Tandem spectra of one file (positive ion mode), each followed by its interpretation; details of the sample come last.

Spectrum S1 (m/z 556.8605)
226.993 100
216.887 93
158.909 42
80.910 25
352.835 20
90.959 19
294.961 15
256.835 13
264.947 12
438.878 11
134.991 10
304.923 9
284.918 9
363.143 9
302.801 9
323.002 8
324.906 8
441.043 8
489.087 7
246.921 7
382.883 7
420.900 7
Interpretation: Reads as inorganic or metal-containing ion. Confidence 0.65. tR 9.1 min.

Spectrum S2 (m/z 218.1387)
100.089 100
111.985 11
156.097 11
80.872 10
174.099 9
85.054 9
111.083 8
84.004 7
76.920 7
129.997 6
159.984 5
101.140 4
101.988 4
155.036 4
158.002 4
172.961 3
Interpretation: Ion formula probably C10H20NO4+. tR 9.1 min.

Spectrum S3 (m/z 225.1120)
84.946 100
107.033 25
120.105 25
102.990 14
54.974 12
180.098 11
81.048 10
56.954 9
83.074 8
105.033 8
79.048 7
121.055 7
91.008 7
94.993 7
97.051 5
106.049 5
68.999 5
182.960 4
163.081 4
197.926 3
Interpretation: Composition C12H17O4+; not identified further. A better scan would help confirm this. Some main peaks are unassigned, so the spectrum may be mixed. tR 9.1 min.

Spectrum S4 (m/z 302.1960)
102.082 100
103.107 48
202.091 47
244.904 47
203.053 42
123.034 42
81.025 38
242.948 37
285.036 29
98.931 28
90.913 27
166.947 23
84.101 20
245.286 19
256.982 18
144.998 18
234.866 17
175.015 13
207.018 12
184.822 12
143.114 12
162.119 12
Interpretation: Ion formula probably C15H28NO5+. This ion alone may not settle the call. Some main peaks are unassigned, so the spectrum may be mixed. tR 9.1 min.

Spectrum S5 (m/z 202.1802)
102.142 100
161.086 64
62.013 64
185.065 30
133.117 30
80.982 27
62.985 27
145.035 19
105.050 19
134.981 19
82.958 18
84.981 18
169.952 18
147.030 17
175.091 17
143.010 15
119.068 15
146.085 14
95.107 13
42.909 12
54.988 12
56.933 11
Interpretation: Ion formula probably C11H24NO2+. Some main peaks are unassigned, so the spectrum may be mixed. tR 9.1 min.

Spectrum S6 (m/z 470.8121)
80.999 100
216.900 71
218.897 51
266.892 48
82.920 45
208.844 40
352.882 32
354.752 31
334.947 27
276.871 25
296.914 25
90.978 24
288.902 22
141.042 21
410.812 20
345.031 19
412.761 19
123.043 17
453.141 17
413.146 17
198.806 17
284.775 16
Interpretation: Reads as inorganic or metal-containing ion. Confidence 0.65. tR 9.1 min.

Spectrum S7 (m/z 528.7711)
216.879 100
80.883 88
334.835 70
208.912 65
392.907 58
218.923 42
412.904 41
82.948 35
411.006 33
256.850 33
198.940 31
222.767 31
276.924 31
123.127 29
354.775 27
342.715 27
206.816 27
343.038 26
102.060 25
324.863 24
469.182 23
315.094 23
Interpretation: Reads as inorganic or metal-containing ion. Confidence 0.65. tR 9.1 min.

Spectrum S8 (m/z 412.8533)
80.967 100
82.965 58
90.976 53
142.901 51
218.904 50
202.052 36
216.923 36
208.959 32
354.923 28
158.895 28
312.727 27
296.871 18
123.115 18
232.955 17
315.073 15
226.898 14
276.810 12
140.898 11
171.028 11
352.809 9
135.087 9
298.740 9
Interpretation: Reads as inorganic or metal-containing ion. Confidence 0.65. tR 9.1 min.

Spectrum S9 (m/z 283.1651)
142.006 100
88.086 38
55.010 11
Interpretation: Ion formula probably C14H23N2O4+. A better scan would help confirm this. tR 9.1 min.

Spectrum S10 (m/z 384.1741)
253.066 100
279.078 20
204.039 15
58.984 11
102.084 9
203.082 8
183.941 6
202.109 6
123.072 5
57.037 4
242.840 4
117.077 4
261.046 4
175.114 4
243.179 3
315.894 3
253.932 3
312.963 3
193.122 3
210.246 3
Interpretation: Ion formula probably C21H26N3O2S+. Confidence 0.66. tR 9.1 min.
Peak formulas, by exact mass: 253.066 C14H11N3S+•

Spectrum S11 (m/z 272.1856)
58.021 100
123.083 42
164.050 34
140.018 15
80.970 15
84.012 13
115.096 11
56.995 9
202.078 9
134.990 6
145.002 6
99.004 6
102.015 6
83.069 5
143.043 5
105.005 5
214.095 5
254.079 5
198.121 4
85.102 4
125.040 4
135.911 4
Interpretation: Composition C14H26NO4+; not identified further. A better scan would help confirm this. Some main peaks are unassigned, so the spectrum may be mixed. tR 9.1 min.

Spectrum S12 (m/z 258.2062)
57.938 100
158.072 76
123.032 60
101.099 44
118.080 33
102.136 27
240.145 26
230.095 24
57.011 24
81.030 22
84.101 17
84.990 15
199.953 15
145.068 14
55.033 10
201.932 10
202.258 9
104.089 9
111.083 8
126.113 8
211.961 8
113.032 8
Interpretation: Ion formula probably C14H28NO3+. Some main peaks are unassigned, so the spectrum may be mixed. tR 9.1 min.

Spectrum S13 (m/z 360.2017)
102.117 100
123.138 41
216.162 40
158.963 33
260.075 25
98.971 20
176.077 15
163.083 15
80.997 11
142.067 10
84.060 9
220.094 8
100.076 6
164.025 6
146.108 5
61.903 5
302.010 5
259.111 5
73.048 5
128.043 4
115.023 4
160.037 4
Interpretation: Composition C17H30NO7+; not identified further. A better scan would help confirm this. Some main peaks are unassigned, so the spectrum may be mixed. tR 9.1 min.

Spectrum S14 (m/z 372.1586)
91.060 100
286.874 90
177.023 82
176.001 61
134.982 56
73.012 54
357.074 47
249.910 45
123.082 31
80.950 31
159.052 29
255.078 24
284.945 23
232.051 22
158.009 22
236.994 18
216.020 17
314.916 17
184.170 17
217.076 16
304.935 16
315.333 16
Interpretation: Composition C19H23ClN5O+; not identified further. A better scan would help confirm this. Some main peaks are unassigned, so the spectrum may be mixed. tR 9.1 min.

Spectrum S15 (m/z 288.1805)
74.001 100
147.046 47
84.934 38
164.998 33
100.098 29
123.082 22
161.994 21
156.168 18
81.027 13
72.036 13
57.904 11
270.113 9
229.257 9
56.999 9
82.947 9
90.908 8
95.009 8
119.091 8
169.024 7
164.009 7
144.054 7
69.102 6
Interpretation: Unknown. tR 9.1 min.

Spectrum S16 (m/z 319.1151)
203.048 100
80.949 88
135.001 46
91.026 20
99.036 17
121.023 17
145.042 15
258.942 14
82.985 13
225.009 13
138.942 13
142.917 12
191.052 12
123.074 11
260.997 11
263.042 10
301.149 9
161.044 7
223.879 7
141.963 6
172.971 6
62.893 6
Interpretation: Ion formula probably C15H20NaO6+. Some main peaks are unassigned, so the spectrum may be mixed. tR 9.1 min.

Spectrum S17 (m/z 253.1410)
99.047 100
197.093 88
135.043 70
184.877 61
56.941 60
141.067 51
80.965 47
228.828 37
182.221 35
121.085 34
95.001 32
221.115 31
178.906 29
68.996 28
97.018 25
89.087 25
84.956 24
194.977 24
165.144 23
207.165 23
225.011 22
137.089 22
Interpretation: Ion formula probably C12H22NaO4+. tR 9.1 min.

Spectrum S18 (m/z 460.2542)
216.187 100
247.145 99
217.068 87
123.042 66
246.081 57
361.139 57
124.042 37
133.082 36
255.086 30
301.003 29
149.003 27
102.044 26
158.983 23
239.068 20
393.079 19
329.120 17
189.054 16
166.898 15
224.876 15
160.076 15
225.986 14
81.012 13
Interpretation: Ion formula probably C22H38NO9+. A better scan would help confirm this. Some main peaks are unassigned, so the spectrum may be mixed. tR 9.1 min.

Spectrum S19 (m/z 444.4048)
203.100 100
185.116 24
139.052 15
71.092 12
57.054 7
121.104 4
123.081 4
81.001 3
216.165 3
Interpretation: Ion C26H54NO4+, likely [M+NH4]+ of C26H50O4; structure open. Some main peaks are unassigned, so the spectrum may be mixed. tR 9.1 min.

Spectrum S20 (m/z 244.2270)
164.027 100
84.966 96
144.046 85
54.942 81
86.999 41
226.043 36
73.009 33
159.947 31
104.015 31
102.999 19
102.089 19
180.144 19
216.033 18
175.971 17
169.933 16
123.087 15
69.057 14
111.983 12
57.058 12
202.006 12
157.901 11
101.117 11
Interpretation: Ion formula probably C14H30NO2+. Some main peaks are unassigned, so the spectrum may be mixed. tR 9.1 min.

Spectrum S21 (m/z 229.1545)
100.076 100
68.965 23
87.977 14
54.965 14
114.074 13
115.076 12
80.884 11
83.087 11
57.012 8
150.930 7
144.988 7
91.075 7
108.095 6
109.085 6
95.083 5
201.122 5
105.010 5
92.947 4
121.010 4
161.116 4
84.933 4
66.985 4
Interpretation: Ion C11H21N2O3+, likely [M+H]+ of C11H20N2O3; structure open. Confidence 0.77. tR 9.1 min.
Peak formulas, by exact mass: 91.075 C4H11O2+; 100.076 C5H10NO+; 115.076 C6H11O2+; 201.122 C9H17N2O3+ loss of C2H4

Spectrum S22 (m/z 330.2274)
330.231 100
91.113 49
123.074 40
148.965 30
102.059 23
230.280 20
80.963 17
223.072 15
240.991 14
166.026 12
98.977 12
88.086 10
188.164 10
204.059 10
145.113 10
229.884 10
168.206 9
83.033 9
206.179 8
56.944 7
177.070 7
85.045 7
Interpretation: Unassigned. tR 9.1 min.

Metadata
Sample origin: Homo sapiens
Acquired on: Orbitrap Eclipse
Material: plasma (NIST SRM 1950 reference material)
Method: MS/MS in quadrupole linear ion trap
Study: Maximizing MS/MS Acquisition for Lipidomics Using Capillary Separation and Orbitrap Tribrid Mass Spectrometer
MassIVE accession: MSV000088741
